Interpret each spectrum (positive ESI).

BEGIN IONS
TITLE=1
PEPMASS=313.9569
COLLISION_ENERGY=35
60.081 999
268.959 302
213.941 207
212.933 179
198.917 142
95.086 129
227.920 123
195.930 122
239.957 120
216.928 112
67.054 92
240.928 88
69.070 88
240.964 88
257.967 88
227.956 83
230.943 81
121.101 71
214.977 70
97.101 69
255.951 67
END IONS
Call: Likely inorganic or metal-containing ion. tR 14.1 min.

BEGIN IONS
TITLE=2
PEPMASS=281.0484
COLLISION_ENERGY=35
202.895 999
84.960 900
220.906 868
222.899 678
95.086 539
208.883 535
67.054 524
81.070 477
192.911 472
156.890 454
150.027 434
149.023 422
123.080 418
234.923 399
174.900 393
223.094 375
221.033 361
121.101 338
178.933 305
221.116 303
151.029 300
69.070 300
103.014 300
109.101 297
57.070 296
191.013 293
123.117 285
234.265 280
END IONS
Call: Low-mass fragments fit 123.080 C8H11O+, 95.086 C7H11+, 81.070 C6H9+, 69.070 C5H9+, 67.054 C5H7+, 57.070 C4H9+. No formula scored well. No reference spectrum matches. The spectrum may be mixed. tR 14.1 min.

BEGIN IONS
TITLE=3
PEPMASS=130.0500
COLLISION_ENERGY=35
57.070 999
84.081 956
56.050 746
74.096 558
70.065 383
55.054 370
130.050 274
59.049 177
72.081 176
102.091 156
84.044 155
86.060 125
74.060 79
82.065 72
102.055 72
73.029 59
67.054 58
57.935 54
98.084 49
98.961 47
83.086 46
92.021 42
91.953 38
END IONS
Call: Composition C5H8NO3+; not identified further. Possibly formed in the source. The spectrum may be mixed. tR 14.1 min.

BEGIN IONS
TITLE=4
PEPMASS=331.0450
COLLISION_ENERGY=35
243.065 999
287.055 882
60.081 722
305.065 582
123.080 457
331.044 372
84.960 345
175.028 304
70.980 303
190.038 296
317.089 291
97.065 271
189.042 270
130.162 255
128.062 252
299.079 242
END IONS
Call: Losses from the precursor: CO2 to 287.055. Low-mass fragments fit 123.080 C8H11O+, 97.065 C6H9O+, 60.081 C3H10N+. No formula scored well. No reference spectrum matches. tR 14.1 min.

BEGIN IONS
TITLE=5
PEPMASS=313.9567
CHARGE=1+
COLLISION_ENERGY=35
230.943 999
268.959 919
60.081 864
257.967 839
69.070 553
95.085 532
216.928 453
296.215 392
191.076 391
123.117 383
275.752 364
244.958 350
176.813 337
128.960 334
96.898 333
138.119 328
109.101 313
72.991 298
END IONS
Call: Likely inorganic or metal-containing ion. A better scan would help confirm this. tR 14.1 min.

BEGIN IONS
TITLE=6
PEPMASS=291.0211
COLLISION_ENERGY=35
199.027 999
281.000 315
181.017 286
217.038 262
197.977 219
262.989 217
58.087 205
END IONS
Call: Likely metal adduct ion. A better scan would help confirm this. tR 14.2 min.

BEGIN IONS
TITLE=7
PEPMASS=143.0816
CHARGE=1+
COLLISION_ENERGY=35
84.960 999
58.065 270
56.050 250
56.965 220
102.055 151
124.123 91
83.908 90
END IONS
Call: Tentative composition C6H11N2O2+. Some main peaks are unassigned, so the spectrum may be mixed. tR 14.2 min.

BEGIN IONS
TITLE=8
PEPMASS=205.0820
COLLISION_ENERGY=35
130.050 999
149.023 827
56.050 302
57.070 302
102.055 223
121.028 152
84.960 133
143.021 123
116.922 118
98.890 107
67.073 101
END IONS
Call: Likely formula C7H12N2O5 ([M+H]+, ion C7H13N2O5+). tR 14.2 min.
Annotated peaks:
  56.050: C3H6N+
  57.070: C4H9+
  102.055: C4H8NO2+
  130.050: C5H8NO3+ (loss of C2H5NO2)
  143.021: C5H5NO4+•
Ranked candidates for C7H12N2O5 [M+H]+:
  O=CN(CCNCC(=O)O)CC(=O)O (in silico): 0.18
  glycyl-glutamate, NCC(=O)NC(CCC(=O)O)C(=O)O: 0.04
  none of these: 0.78

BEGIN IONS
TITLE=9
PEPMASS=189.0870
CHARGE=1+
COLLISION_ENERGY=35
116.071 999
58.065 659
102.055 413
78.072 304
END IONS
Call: Likely formula C7H12N2O4 ([M+H]+, ion C7H13N2O4+). Likely class: Carboxylic acids and derivatives. tR 14.2 min.
Annotated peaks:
  58.065: C3H8N+
  102.055: C4H8NO2+ (loss of C3H5NO2)
  116.071: C5H10NO2+ (loss of C2H3NO2)

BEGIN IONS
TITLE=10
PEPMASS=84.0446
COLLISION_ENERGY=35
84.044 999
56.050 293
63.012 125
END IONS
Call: Tentative composition C4H6NO+. A better scan would help confirm this. tR 14.2 min.
Annotated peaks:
  56.050: C3H6N+ (loss of CO)
  84.044: C4H6NO+ precursor

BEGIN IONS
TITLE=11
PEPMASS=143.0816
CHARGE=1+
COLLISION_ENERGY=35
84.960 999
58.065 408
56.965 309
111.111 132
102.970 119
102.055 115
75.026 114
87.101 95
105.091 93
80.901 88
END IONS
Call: Tentative composition C6H11N2O2+. Some main peaks are unassigned, so the spectrum may be mixed. tR 14.2 min.

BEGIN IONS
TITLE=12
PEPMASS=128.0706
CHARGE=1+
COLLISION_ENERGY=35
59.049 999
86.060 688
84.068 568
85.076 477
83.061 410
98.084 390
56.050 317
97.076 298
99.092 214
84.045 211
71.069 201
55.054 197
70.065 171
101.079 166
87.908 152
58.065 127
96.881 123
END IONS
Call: Likely formula C6H9NO2 ([M+H]+, ion C6H10NO2+). Some main peaks are unassigned, so the spectrum may be mixed. tR 14.2 min.

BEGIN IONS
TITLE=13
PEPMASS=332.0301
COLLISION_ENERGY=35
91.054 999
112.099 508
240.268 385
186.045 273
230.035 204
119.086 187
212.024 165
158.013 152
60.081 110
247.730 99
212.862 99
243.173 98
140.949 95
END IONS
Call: Low-mass fragments fit 119.086 C9H11+, 91.054 C7H7+, 60.081 C3H10N+. Possible markers: 91.054 (benzyl or tropylium). No formula scored well. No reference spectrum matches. The spectrum may be mixed. tR 14.2 min.

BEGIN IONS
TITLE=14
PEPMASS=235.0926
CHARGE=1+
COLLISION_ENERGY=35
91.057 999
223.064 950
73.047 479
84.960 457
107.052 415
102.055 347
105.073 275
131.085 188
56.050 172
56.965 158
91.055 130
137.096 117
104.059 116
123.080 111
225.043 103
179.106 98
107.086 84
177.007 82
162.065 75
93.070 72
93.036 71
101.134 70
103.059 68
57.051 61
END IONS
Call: Tentative composition C8H15N2O6+. Some main peaks are unassigned, so the spectrum may be mixed. tR 14.3 min.

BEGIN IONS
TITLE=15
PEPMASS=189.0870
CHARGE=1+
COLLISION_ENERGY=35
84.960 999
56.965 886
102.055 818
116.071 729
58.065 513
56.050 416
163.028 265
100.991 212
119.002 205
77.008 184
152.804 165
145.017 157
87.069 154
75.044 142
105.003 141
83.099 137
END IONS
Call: Composition C7H13N2O4+; not identified further. A better scan would help confirm this. Some main peaks are unassigned, so the spectrum may be mixed. tR 14.3 min.

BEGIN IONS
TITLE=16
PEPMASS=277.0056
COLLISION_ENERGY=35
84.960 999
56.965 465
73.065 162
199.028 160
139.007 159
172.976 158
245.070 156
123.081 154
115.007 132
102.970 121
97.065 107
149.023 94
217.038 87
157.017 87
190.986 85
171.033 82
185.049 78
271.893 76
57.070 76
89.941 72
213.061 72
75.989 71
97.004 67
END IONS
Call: Likely calcium adduct ion: CaC8H13O6S+. tR 14.3 min.

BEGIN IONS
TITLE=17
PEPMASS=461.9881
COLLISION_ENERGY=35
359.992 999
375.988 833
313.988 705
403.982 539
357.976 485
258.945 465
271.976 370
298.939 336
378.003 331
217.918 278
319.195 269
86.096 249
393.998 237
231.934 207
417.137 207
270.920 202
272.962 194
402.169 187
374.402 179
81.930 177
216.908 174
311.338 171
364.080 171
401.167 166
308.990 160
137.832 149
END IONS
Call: Likely inorganic or metal-containing ion. tR 14.3 min.

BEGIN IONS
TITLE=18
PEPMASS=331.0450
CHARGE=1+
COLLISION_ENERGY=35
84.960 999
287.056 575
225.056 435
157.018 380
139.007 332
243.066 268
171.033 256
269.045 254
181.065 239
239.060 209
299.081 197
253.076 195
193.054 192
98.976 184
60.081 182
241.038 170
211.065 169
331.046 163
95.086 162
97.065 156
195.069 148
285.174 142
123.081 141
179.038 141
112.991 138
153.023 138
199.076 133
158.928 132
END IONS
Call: Losses from the precursor: CO2 to 287.056. Low-mass fragments fit 123.081 C8H11O+, 97.065 C6H9O+, 95.086 C7H11+, 60.081 C3H10N+. No formula scored well. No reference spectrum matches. tR 14.3 min.

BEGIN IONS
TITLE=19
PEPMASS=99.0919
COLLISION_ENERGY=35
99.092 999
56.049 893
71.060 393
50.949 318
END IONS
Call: Tentative composition C5H11N2+. The spectrum may be mixed. tR 14.3 min.
Annotated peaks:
  56.049: C3H6N+ (loss of C2H5N)
  71.060: C3H7N2+ (loss of C2H4)
  99.092: C5H11N2+ precursor

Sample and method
MS platform: Thermo Orbitrap ID-X tribrid
Run type: pooled QC
Run details: material: Blood (plasma); chromatography: Reversed phase; Thermo Accucore C18 (100 2.1mm, 2.6um)
Data set: Metabolomics of COVID patients
